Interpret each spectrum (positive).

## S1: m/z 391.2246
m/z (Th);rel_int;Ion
55.0547;63;C4H7+
57.0704;125;C4H9+
67.0546;100;C5H7+
69.0702;131;C5H9+
71.0859;93;C5H11+
81.0701;178;C6H9+
83.0856;117;C6H11+
93.0699;59;C7H9+
95.0855;152;C7H11+
97.1012;105;C7H13+
98.9843;320;H4O4P+
107.0856;53;C8H11+
109.1013;70;C8H13+
111.1168;41;C8H15+
121.1012;157;C9H13+
123.1168;61;C9H15+
135.1167;98;C10H15+
149.0234;738;C8H5O3+
149.1326;50;C11H17+
155.0105;999;C3H8O5P+
167.0341;84;
219.2105;80;C16H27+
237.2215;158;C16H29O+
Which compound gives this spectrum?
Tentative composition C19H36O6P+. Elutes at 4.4 min.

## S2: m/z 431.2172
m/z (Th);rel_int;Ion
69.0700;65;C5H9+
80.9480;85;
90.0439;53;
120.0112;73;
120.9661;314;
133.0650;888;C9H9O+
134.0679;104;
166.1616;60;
179.0373;71;
179.8947;54;
182.1891;59;
195.0023;131;C3H9NaO6P+
196.0633;86;
206.7984;59;
246.7727;60;
311.2567;478;C17H36NaO3+
379.2568;63;
431.2170;999;C19H37NaO7P+ precursor
Which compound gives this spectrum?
Tentatively the lipid LPA 16:1 (C19H37O7P, [M+Na]+). This ion alone may not settle the call. Elutes at 4.4 min.

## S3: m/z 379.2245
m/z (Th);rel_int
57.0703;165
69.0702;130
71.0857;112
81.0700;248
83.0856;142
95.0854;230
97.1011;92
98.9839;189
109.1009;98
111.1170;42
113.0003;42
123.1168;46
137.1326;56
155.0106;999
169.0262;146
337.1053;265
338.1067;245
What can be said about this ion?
Low-mass fragments fit 137.1326 C10H17+, 109.1009 C8H13+, 97.1011 C7H13+, 95.0854 C7H11+, 83.0856 C6H11+, 81.0700 C6H9+, 71.0857 C5H11+, 69.0702 C5H9+, 57.0703 C4H9+. Candidate ion formulas, none certain: C18H36O6P+, score 0.20. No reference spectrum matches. Elutes at 4.4 min.

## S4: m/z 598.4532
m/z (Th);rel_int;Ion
57.0340;999;C3H5O+
59.0497;270;C3H7O+
87.0441;119;C4H7O2+
99.0804;215;C6H11O+
115.0755;160;C6H11O2+
117.0909;42;C6H13O2+
133.0867;44;C6H13O3+
145.1014;625;C11H13+
157.1023;57;C12H13+
157.1227;398;C9H17O2+
299.1993;488;
300.2033;57;
447.3441;59;
Annotation?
Tentative composition C30H64NO10+. Elutes at 4.4 min.
Structure candidates for C30H60O10 [M+NH4]+, most likely first: C=CCOCC(C)OCC(C)OCC(C)OCC(C)OCC(C)OCC(C)OCC(C)OCC(C)OCC(C)O (in silico) 0.11; none of these 0.89

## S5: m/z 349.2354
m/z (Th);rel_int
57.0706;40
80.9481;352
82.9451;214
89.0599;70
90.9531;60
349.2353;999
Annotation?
Composition C19H34NaO4+; not identified further. This ion alone may not settle the call. Elutes at 4.4 min.

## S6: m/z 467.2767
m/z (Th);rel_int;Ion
57.0704;202;C4H9+
71.0859;209;C5H11+
81.0701;80;C6H9+
83.0857;74;C6H11+
85.1013;106;C6H13+
95.0855;156;C7H11+
97.1015;64;C7H13+
98.9844;133;H4O4P+
109.1013;83;C8H13+
155.0105;505;C3H8O5P+
313.2732;999;C19H37O3+
314.2764;180;
327.2893;198;C20H39O3+
449.2640;50;
Which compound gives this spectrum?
Tentative composition C22H44O8P+. Class: Glycerophospholipids. Elutes at 4.5 min.

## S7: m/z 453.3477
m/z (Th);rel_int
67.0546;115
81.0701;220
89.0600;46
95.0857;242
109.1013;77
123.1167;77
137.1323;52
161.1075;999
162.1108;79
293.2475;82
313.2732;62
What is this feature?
Candidate ion formulas, none certain: C29H45N2O2+, score 0.60. If C29H45N2O2+: assigned ions: 293.2475 C19H33O2+, 161.1075 C10H13N2+, 137.1323 C10H17+, 123.1167 C9H15+, 109.1013 C8H13+, 95.0857 C7H11+, 81.0701 C6H9+, 67.0546 C5H7+. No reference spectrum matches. Elutes at 4.6 min.

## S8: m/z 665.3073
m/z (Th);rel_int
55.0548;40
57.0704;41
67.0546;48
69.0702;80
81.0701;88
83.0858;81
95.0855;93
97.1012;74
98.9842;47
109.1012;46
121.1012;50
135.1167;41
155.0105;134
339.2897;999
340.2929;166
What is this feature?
Low-mass fragments fit 97.1012 C7H13+, 95.0855 C7H11+, 83.0858 C6H11+, 81.0701 C6H9+, 69.0702 C5H9+. No confident formula. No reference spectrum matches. Elutes at 4.6 min.

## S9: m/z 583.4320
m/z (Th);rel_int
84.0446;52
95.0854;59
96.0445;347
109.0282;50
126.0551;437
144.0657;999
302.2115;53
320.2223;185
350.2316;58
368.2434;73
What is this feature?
Candidate ion formulas, none certain: C32H59N2O7+, score 0.68. If C32H59N2O7+: assigned ions: 368.2434 C20H34NO5+, 350.2316 C20H32NO4+, 320.2223 C19H30NO3+, 302.2115 C19H28NO2+, 144.0657 C6H10NO3+, 126.0551 C6H8NO2+, 109.0282 C6H5O2+, 96.0445 C5H6NO+, 95.0854 C7H11+, 84.0446 C4H6NO+. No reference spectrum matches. Elutes at 4.6 min.

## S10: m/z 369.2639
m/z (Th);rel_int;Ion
71.8895;47;
80.9480;240;
82.9450;124;
95.0852;64;C7H11+
119.0854;66;C9H11+
121.1014;63;C9H13+
128.9221;56;
151.1116;225;C10H15O+
277.2161;999;C18H29O2+ (C3H8O3 lost)
278.2190;114;
295.2255;112;
332.0315;66;
369.2637;638;C21H37O5+ precursor
Identity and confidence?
Tentative composition C21H37O5+. Elutes at 4.7 min.

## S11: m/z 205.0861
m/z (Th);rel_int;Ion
57.0703;81;C4H9+
113.9637;222;
131.9742;114;
149.0234;999;C8H5O3+ (C4H8 lost)
Which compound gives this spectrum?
Likely Monobutyl phthalate, CCCCOC(=O)c1ccccc1C(=O)O (C12H14O4, [M+H-H2O]+). Class: Benzene and substituted derivatives. Elutes at 4.7 min.
Structure candidates for C12H14O4 [M+H-H2O]+, most likely first: Monobutyl phthalate, CCCCOC(=O)c1ccccc1C(=O)O 0.73; none of these 0.27

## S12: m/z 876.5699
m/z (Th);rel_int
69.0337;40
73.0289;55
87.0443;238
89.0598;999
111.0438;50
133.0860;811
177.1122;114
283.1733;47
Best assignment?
Low-mass fragments fit 133.0860 C6H13O3+, 111.0438 C6H7O2+, 89.0598 C4H9O2+, 87.0443 C4H7O2+, 73.0289 C3H5O2+. No confident formula. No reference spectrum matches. Elutes at 4.7 min.

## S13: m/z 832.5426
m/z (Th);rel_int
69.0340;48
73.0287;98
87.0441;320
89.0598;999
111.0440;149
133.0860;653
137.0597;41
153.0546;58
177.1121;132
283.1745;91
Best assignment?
Low-mass fragments fit 153.0546 C8H9O3+, 133.0860 C6H13O3+, 111.0440 C6H7O2+, 89.0598 C4H9O2+, 87.0441 C4H7O2+, 73.0287 C3H5O2+. No confident formula. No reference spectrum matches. Elutes at 4.7 min.

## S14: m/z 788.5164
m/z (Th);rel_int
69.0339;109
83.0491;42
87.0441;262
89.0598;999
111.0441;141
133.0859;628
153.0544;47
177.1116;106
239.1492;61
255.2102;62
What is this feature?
Low-mass fragments fit 133.0859 C6H13O3+, 111.0441 C6H7O2+, 89.0598 C4H9O2+, 87.0441 C4H7O2+, 69.0339 C4H5O+. No confident formula. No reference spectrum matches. Elutes at 4.8 min.

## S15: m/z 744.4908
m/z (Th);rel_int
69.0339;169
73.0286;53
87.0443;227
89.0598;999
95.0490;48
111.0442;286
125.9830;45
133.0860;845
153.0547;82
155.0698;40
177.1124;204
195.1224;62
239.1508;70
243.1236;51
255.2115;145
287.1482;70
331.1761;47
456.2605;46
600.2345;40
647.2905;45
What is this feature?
Low-mass fragments fit 153.0547 C8H9O3+, 133.0860 C6H13O3+, 111.0442 C6H7O2+, 89.0598 C4H9O2+, 87.0443 C4H7O2+, 73.0286 C3H5O2+, 69.0339 C4H5O+. Candidate ion formulas, none certain: C39H70NO12+, score 0.23. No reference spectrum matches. Elutes at 4.8 min.

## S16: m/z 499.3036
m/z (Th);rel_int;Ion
57.0704;121;C4H9+
71.0858;141;C5H11+
81.0702;76;C6H9+
95.0857;118;C7H11+
98.9845;111;H4O4P+
155.0102;159;C3H8O5P+
327.2890;999;C20H39O3+
328.2932;179;
499.3040;88;C23H48O9P+ precursor
What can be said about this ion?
Tentatively the lipid LPG 17:0 (C23H47O9P, [M+H]+). Elutes at 4.8 min.

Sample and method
Species: Leptospira
Instrument: Q Exactive
Preparation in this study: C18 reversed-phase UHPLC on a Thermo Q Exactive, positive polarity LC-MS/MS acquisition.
Medium: EMJH medium
Method: C18 RP-UHPLC Q Exactive positive mode
Accession: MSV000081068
